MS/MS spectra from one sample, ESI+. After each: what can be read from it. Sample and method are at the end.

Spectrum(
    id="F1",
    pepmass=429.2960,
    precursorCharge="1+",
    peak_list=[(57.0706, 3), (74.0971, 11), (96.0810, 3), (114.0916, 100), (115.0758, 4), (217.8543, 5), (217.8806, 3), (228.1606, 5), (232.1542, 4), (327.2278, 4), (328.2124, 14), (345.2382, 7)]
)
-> Likely formula C22H40N2O6 ([M+H]+, ion C22H41N2O6+). RT = 382 s.
Peaks: 328.2124 = C17H30NO5+ loss of C5H11NO; 327.2278 = C17H31N2O4+ loss of C5H10O2; 228.1606 = C12H22NO3+; 115.0758 = C6H11O2+; 114.0916 = C6H12NO+; 74.0971 = C4H12N+

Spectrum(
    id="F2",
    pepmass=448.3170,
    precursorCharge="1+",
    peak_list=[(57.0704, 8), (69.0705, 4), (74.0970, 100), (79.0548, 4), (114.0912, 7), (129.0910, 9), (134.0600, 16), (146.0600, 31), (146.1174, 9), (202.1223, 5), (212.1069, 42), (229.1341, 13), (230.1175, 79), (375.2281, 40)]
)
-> Formula candidates: C25H42N3O4+ (86% of fragment height). Top candidate: [M+H]+ of C25H41N3O4. Under C25H42N3O4+: main product ions: 375.2281 C21H31N2O4+, 230.1175 C14H16NO2+, 229.1341 C14H17N2O+, 212.1069 C14H14NO+, 202.1223 C13H16NO+, 146.1174 C7H16NO2+, 146.0600 C9H8NO+, 134.0600 C8H8NO+, 129.0910 C7H13O2+, 114.0912 C6H12NO+, 79.0548 C6H7+, 74.0970 C4H12N+, 69.0705 C5H9+, 57.0704 C4H9+. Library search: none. RT = 397 s

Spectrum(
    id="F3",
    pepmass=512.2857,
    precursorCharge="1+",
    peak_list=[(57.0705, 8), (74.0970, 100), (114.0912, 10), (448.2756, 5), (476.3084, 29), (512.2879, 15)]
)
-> Best ion formula, uncertain: C26H42NO9+. This ion alone may not settle the call. RT = 390 s.
Peaks: 512.2879 = C26H42NO9+ (precursor); 114.0912 = C6H12NO+; 74.0970 = C4H12N+; 57.0705 = C4H9+

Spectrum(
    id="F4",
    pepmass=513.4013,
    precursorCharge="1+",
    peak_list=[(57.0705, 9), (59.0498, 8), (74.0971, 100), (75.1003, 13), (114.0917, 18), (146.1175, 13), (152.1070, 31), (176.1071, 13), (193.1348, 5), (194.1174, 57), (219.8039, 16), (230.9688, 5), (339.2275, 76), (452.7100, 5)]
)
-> By mass alone: 152.1070 C9H14NO+, 146.1175 C7H16NO2+, 114.0917 C6H12NO+, 74.0971 C4H12N+, 59.0498 C3H7O+, 57.0705 C4H9+. No confident formula. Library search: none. RT = 382 s

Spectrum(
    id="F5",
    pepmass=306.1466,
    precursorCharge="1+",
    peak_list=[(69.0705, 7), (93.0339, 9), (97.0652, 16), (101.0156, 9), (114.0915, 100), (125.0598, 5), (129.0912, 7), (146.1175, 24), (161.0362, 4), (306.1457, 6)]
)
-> Best ion formula, uncertain: C14H25ClNO4+. RT = 382 s.
Peaks: 306.1457 = C14H25ClNO4+ (precursor); 146.1175 = C7H16NO2+ loss of C7H9ClO2; 129.0912 = C7H13O2+ loss of C7H12ClNO2; 125.0598 = C7H9O2+ loss of C7H16ClNO2; 114.0915 = C6H12NO+ loss of C8H13ClO3; 101.0156 = C5H6Cl+; 97.0652 = C6H9O+; 93.0339 = C6H5O+; 69.0705 = C5H9+

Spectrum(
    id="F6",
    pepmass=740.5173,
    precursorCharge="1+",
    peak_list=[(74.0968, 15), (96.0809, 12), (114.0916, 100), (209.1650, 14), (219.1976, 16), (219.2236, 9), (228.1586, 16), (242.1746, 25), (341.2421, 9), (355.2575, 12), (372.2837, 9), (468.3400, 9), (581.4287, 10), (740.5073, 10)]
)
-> [M+H]+ of C38H69N5O9; a weak lead is COC(=O)CCCCCNC(=O)CCCCCNC(=O)CCCCCNC(=O)CCCCCNC(=O)CCCCCNC(=O)CCCCC(=O)OC or something close to it. Likely class: Fatty Acyls. RT = 375 s.
Peaks: 581.4287 = C31H57N4O6+ loss of C7H13NO3; 468.3400 = C20H46N5O7+; 209.1650 = C12H21N2O+; 114.0916 = C6H12NO+; 96.0809 = C6H10N+; 74.0968 = C4H12N+
Candidates for C38H69N5O9 [M+H]+, with the chance of each: 0.41 COC(=O)CCCCCNC(=O)CCCCCNC(=O)CCCCCNC(=O)CCCCCNC(=O)CCCCCNC(=O)CCCCC(=O)OC; 0.59 something else

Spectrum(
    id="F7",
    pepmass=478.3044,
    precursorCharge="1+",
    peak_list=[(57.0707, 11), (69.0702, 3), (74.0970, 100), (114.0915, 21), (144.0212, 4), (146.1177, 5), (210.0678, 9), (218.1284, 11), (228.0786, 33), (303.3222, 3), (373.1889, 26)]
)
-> By mass alone: 114.0915 C6H12NO+, 74.0970 C4H12N+. No confident formula. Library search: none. RT = 385 s

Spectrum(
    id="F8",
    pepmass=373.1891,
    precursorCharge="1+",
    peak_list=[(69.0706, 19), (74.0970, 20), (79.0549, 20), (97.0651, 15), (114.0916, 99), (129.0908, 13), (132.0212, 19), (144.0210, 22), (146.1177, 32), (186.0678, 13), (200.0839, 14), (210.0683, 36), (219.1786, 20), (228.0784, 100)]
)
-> By mass alone: 146.1177 C7H16NO2+, 129.0908 C7H13O2+, 114.0916 C6H12NO+, 97.0651 C6H9O+, 79.0549 C6H7+, 74.0970 C4H12N+, 69.0706 C5H9+. No confident formula. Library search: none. RT = 385 s

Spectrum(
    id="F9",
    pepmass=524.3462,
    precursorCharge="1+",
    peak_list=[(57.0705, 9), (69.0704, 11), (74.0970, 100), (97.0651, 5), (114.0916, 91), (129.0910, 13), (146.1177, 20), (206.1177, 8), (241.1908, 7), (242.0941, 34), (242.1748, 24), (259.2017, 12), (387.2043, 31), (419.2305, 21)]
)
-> By mass alone: 146.1177 C7H16NO2+, 129.0910 C7H13O2+, 114.0916 C6H12NO+, 97.0651 C6H9O+, 74.0970 C4H12N+, 69.0704 C5H9+, 57.0705 C4H9+. No confident formula. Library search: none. RT = 389 s

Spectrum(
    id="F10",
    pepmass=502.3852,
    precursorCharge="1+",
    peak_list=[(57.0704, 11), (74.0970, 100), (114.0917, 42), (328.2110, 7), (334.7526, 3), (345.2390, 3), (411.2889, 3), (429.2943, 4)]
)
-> By mass alone: 114.0917 C6H12NO+, 74.0970 C4H12N+, 57.0704 C4H9+. Formula candidates: C26H52N3O6+ (72% of fragment height). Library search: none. RT = 383 s

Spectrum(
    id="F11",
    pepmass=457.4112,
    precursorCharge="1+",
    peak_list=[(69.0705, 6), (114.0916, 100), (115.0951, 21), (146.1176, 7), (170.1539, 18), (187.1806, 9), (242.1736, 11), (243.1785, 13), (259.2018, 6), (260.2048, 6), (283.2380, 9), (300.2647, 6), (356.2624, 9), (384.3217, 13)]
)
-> By mass alone: 170.1539 C10H20NO+, 146.1176 C7H16NO2+, 114.0916 C6H12NO+, 69.0705 C5H9+. Formula candidates: C25H53N4O3+ (63% of fragment height). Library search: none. RT = 377 s

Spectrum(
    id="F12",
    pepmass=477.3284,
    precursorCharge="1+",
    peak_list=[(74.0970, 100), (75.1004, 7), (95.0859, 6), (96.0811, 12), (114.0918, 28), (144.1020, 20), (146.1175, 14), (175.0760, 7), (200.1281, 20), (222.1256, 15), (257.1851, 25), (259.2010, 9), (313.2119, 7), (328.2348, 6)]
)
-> By mass alone: 146.1175 C7H16NO2+, 144.1020 C7H14NO2+, 114.0918 C6H12NO+, 96.0811 C6H10N+, 95.0859 C7H11+, 74.0970 C4H12N+. No confident formula. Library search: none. RT = 394 s

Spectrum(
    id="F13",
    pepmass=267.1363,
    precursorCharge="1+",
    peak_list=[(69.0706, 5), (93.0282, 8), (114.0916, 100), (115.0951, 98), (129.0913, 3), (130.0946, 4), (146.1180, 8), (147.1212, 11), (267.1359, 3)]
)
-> By mass alone: 146.1180 C7H16NO2+, 114.0916 C6H12NO+. No confident formula. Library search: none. RT = 376 s

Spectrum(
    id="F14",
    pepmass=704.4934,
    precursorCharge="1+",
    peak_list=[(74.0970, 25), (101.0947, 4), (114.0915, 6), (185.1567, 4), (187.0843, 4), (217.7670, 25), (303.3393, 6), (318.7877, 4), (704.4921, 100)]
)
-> Ion formula C36H67N5NaO7+; adduct and structure open. This ion alone may not settle the call. RT = 393 s

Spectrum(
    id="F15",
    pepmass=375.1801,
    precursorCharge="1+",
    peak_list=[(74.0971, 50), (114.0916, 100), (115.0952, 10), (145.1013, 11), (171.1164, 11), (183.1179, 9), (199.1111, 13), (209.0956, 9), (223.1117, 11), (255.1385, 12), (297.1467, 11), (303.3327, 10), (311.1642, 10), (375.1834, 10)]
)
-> Best ion formula, uncertain: C21H27O6+. Some main peaks are unassigned, so the spectrum may be mixed. RT = 374 s

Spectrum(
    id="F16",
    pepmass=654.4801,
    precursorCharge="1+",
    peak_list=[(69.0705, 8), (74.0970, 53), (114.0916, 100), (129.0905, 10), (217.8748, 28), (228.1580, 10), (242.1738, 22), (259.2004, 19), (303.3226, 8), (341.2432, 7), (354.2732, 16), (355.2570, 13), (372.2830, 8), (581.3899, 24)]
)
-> By mass alone: 114.0916 C6H12NO+, 74.0970 C4H12N+, 69.0705 C5H9+. No confident formula. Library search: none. RT = 367 s

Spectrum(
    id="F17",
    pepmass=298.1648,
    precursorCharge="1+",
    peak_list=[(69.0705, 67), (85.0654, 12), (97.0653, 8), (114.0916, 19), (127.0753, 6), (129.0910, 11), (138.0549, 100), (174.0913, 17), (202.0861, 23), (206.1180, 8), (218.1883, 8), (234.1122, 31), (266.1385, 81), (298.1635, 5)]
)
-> Likely formula C15H23NO5 ([M+H]+, ion C15H24NO5+). RT = 379 s.
Peaks: 298.1635 = C15H24NO5+ (precursor); 266.1385 = C14H20NO4+ loss of CH4O; 234.1122 = C13H16NO3+ loss of C2H8O2; 206.1180 = C12H16NO2+ loss of C3H8O3; 202.0861 = C12H12NO2+ loss of C3H12O3; 138.0549 = C7H8NO2+ loss of C8H16O3; 129.0910 = C7H13O2+ loss of C8H11NO3; 127.0753 = C7H11O2+ loss of C8H13NO3; 114.0916 = C6H12NO+ loss of C9H12O4; 97.0653 = C6H9O+; 85.0654 = C5H9O+; 69.0705 = C5H9+

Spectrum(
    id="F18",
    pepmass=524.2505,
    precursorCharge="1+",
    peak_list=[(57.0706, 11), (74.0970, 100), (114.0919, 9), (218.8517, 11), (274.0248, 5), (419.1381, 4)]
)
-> By mass alone: 114.0919 C6H12NO+, 74.0970 C4H12N+, 57.0706 C4H9+. No confident formula. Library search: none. RT = 395 s

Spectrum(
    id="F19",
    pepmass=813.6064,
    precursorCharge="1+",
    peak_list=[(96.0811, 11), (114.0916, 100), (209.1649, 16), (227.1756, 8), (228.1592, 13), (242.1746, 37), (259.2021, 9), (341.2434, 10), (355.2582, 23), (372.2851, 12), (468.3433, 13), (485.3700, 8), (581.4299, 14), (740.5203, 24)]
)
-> By mass alone: 114.0916 C6H12NO+, 96.0811 C6H10N+. No confident formula. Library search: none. RT = 375 s

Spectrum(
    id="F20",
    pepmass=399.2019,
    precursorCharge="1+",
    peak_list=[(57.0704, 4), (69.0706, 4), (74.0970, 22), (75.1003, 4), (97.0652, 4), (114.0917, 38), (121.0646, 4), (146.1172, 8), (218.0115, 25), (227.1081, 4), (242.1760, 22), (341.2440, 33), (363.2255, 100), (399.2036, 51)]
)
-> Best ion formula, uncertain: C18H33ClN2NaO4+. RT = 384 s.
Peaks: 399.2036 = C18H33ClN2NaO4+ (precursor); 363.2255 = C18H32N2NaO4+ loss of HCl; 341.2440 = C18H33N2O4+ loss of ClNa; 242.1760 = C13H24NO3+ loss of C5H9ClNNaO; 146.1172 = C7H16NO2+; 121.0646 = C8H9O+; 114.0917 = C6H12NO+; 97.0652 = C6H9O+; 74.0970 = C4H12N+; 69.0706 = C5H9+

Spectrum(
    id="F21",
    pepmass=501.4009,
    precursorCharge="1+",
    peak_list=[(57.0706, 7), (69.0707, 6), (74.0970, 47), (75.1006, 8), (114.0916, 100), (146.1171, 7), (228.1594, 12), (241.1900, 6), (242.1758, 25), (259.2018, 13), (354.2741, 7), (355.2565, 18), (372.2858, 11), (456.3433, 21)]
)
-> Precursor loses C2H7N to 456.3433. By mass alone: 114.0916 C6H12NO+, 74.0970 C4H12N+. Formula candidates: C26H53N4O5+ (69% of fragment height). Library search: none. RT = 380 s

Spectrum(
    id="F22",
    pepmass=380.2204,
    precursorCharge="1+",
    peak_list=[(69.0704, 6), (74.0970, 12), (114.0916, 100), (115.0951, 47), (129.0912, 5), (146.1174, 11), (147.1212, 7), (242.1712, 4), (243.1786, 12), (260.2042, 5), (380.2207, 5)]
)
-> By mass alone: 129.0912 C7H13O2+, 114.0916 C6H12NO+, 74.0970 C4H12N+, 69.0704 C5H9+. No confident formula. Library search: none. RT = 383 s

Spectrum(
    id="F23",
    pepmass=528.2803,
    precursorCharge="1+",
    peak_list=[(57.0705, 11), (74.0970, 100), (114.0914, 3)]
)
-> By mass alone: 74.0970 C4H12N+, 57.0705 C4H9+. Formula candidates: C26H42NO10+ (73% of fragment height). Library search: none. RT = 395 s

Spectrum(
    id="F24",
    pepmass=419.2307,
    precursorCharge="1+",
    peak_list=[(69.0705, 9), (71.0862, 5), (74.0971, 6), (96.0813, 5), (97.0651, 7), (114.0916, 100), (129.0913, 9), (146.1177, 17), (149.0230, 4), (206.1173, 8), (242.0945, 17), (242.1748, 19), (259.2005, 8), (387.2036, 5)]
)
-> By mass alone: 146.1177 C7H16NO2+, 129.0913 C7H13O2+, 114.0916 C6H12NO+, 97.0651 C6H9O+, 74.0971 C4H12N+, 69.0705 C5H9+. No confident formula. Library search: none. RT = 389 s

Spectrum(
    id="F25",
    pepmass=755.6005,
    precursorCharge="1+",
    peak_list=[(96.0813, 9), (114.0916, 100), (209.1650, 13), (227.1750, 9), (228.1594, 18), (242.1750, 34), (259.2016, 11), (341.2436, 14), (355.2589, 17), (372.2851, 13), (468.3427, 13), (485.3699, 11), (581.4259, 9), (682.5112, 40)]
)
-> By mass alone: 114.0916 C6H12NO+, 96.0813 C6H10N+. No confident formula. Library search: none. RT = 392 s

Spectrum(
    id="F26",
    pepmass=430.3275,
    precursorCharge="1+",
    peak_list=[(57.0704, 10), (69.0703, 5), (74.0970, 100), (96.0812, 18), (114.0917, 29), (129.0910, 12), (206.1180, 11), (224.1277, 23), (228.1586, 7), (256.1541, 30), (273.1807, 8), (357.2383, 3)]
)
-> By mass alone: 129.0910 C7H13O2+, 114.0917 C6H12NO+, 96.0812 C6H10N+, 74.0970 C4H12N+, 69.0703 C5H9+, 57.0704 C4H9+. Formula candidates: C22H44N3O5+ (64% of fragment height). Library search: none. RT = 390 s

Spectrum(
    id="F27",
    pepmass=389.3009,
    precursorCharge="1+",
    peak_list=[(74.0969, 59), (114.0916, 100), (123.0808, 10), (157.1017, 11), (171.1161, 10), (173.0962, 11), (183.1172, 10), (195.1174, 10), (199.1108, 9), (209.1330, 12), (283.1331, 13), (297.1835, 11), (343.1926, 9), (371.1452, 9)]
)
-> By mass alone: 157.1017 C12H13+, 123.0808 C8H11O+, 114.0916 C6H12NO+, 74.0969 C4H12N+. Formula candidates: C20H41N2O5+ (59% of fragment height). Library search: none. RT = 378 s

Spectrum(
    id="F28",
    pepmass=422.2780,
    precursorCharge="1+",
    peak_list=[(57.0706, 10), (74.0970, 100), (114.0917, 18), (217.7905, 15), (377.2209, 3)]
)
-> By mass alone: 114.0917 C6H12NO+, 74.0970 C4H12N+. No confident formula. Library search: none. RT = 385 s

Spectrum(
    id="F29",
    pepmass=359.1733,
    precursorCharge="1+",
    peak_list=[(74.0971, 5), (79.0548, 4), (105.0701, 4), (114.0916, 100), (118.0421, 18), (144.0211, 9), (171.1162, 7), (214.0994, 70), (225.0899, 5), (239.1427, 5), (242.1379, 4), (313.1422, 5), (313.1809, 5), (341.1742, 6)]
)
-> By mass alone: 114.0916 C6H12NO+, 74.0971 C4H12N+. No confident formula. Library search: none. RT = 374 s

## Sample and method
Source given for the study: environmental samples
Mass spectrometer: Q Exactive
Study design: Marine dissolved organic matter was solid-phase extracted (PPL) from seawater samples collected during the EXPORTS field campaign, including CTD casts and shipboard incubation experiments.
Time: start (T0)
Method: LC-MS/MS positive mode, Q Exactive
Depth: 5m
Setting: shipboard incubation experiment
Material: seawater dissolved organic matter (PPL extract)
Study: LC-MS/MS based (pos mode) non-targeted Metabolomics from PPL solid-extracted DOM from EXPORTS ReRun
Tags: dom, EXPORTS, Marine Metabolomics
